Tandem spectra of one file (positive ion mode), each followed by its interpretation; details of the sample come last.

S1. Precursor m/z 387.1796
    387.1791/93 C22H27O6+ (precursor)
    369.0385/23
    324.2037/5
    281.0931/12
    267.1196/8
    267.1040/5
    195.0479/4
    195.0346/26
    193.0528/4
    193.0152/2
    147.0649/4
    121.0689/2
    121.0614/7
    119.0499/9 C8H7O+
    116.9667/9
    105.0701/100 C8H9+
    79.0555/4
    77.0427/3
    69.0384/2
-> Ion formula probably C22H27O6+. This scan alone may not settle the call. Estimated probability 0.71. tR 0.5 min.
Candidates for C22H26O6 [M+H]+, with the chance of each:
- Cc1ccc(C2OC3COC(c4ccc(C)cc4)OC3C(C(O)CO)O2)cc1 (24%)
- Cc1cccc(C2OC3COC(c4cccc(C)c4)OC3C(C(O)CO)O2)c1 (3%)
- Cc1ccc(C2OC3COC(c4ccccc4C)OC3C(C(O)CO)O2)cc1 (3%)
- none of these (70%)

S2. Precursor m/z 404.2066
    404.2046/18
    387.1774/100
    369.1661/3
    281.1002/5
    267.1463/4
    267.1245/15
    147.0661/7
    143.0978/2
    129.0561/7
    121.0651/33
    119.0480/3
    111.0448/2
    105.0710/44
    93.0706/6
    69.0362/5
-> Ion formula C22H30NO6+; adduct and structure open. Another ion of the same compound would help confirm this. tR 0.5 min.

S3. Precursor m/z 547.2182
    547.2174/100 C29H31N4O7+ (precursor)
    530.2118/8
    530.1809/13
    529.2343/5
    529.2062/82 C29H29N4O6+
    511.1966/70 C29H27N4O5+
    494.1704/7 C29H24N3O5+
    493.1793/10
    487.0304/5
    483.1686/5 C27H23N4O5+
    467.2137/31
    427.0097/5
    389.1740/9 C25H25O4+
    341.1161/6
    299.1008/4
    257.0885/8 C9H13N4O5+
    175.0808/3
    148.0790/5
-> Ion C29H31N4O7+, likely [M+H]+ of C29H30N4O7; structure open. This scan alone may not settle the call. Estimated probability 0.76. tR 0.5 min.

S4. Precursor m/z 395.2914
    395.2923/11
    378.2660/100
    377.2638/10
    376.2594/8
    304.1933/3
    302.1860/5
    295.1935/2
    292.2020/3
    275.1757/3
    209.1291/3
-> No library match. Tentative formulas, best first: C22H39N2O4+ (score 0.67, explains 55%). Precursor loses NH3 to 378.2660. tR 0.5 min.

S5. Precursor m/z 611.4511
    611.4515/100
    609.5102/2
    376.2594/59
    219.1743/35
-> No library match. Tentative formulas, best first: C35H63O8+ (score 0.39, explains 75%). tR 0.6 min.

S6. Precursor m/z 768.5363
    768.5368/18 C42H70N7O6+ (precursor)
    751.5112/12 C42H67N6O6+
    393.2862/63 C21H37N4O3+
    376.2603/100 C21H34N3O3+
-> Tentatively CC(C)(C)C(=O)Nc1cc(NC(=O)C(C)(C)C)cc(NC(=O)C(C)(C)C)c1 (C21H33N3O3, [2M+NH4]+). Another ion of the same compound would help confirm this. Estimated probability 0.56. tR 0.6 min.

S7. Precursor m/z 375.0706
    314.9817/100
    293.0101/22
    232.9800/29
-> Likely inorganic or metal-containing ion. Estimated probability 0.80. tR 0.6 min.

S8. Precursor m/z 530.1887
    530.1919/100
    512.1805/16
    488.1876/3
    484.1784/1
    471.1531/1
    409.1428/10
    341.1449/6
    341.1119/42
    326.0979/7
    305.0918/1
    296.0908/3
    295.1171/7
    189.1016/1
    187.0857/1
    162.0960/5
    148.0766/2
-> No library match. Tentative formulas, best first: C30H26F2N3O4+ (score 0.11, explains 95%). Precursor loses H2O to 512.1805. tR 0.6 min.

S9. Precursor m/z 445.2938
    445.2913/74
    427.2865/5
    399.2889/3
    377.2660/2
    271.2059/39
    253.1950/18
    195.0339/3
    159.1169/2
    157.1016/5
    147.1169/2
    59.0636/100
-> Ion formula C27H41O5+; adduct and structure open. This scan alone may not settle the call. tR 0.7 min.

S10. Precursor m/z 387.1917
    387.1930/92 C21H27N2O5+ (precursor)
    331.1300/100 C17H19N2O5+
    275.0699/12
    231.0771/8 C12H11N2O3+
    227.0482/3
    195.0352/2
    175.0151/48
    116.9701/2
    83.0522/2
-> Ion formula probably C21H27N2O5+. This scan alone may not settle the call. Estimated probability 0.73. tR 0.7 min.

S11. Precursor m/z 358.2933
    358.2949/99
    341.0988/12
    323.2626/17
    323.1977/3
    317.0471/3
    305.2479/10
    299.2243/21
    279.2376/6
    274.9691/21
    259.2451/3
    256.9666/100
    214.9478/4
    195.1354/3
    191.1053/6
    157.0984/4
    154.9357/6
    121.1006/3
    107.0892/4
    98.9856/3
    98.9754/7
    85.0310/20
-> Ion formula probably C20H40NO4+. This scan alone may not settle the call. Much of the strong signal is not assigned to this ion. tR 0.7 min.

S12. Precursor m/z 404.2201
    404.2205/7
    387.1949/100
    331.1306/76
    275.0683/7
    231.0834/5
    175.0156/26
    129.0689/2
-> Likely metal adduct ion. Estimated probability 0.57. tR 0.7 min.

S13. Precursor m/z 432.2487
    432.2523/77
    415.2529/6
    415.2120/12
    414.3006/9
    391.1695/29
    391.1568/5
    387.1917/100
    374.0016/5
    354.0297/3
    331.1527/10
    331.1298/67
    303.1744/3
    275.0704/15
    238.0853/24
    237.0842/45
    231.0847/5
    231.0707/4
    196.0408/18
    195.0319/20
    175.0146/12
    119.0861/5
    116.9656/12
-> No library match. No formula scored well. Precursor loses C2H7N to 387.1917. Small ions: 119.0861 C9H11+. tR 0.8 min.

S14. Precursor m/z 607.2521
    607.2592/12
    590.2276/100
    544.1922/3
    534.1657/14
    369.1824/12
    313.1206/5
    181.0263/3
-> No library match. Tentative formulas, best first: C29H40ClN4O8+ (score 0.12, explains 89%); C32H36FN4O7+ (score 0.12, explains 95%). Precursor loses NH3 to 590.2276. tR 0.8 min.

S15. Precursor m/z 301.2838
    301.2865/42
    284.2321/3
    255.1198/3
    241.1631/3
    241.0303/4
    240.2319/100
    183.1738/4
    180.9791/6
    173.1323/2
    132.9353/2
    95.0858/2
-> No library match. Tentative formulas, best first: C17H37N2O2+ (score 0.20, explains 35%). tR 0.8 min.

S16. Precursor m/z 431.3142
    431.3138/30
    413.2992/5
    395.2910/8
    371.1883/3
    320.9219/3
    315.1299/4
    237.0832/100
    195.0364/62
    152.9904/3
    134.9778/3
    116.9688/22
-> Ion formula C27H43O4+; adduct and structure open. This scan alone may not settle the call. Much of the strong signal is not assigned to this ion. tR 0.8 min.

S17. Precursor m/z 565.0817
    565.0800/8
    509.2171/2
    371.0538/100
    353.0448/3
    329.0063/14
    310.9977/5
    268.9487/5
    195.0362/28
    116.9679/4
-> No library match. Tentative formulas, best first: C16H27N2O16P2+ (score 0.20, explains 89%). tR 0.8 min.

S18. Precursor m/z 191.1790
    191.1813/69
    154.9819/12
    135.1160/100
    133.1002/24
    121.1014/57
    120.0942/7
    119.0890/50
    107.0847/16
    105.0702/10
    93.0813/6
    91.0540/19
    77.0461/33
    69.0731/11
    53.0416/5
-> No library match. No formula scored well. Precursor loses C4H8 to 135.1160. Small ions: 135.1160 C10H15+, 121.1014 C9H13+, 107.0847 C8H11+, 105.0702 C8H9+, 91.0540 C7H7+. tR 0.8 min.

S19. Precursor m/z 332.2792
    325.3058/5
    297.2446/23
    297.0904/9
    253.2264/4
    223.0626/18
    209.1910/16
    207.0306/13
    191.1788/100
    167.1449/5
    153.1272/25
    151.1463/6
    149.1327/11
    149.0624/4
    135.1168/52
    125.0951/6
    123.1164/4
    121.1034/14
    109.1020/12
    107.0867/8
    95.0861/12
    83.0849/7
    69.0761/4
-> Ion formula C18H38NO4+; adduct and structure open. This scan alone may not settle the call. Much of the strong signal is not assigned to this ion. tR 0.8 min.

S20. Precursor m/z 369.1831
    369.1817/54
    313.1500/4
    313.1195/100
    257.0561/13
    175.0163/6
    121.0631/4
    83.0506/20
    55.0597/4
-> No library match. Tentative formulas, best first: C19H30O5P+ (score 0.30, explains 59%). tR 0.8 min.

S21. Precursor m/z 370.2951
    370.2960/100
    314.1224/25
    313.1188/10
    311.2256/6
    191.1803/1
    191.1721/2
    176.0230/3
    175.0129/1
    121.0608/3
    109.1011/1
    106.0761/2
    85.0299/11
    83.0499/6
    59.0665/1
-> Ion formula probably C21H40NO4+. This scan alone may not settle the call. tR 0.8 min.

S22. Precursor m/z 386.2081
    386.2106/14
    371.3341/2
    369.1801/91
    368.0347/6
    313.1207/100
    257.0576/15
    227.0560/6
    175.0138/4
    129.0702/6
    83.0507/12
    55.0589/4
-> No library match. Tentative formulas, best first: C16H33N3NaO4S+ (score 0.14, explains 68%). Small ions: 129.0702 C10H9+. tR 0.8 min.

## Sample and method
Organism or sample type: Homo sapiens
Method: QTOF positive mode
Material: plasma
Data set: Metabolomics Workbench ST000661 - GNPS - CHOICE clinical weight loss study
MassIVE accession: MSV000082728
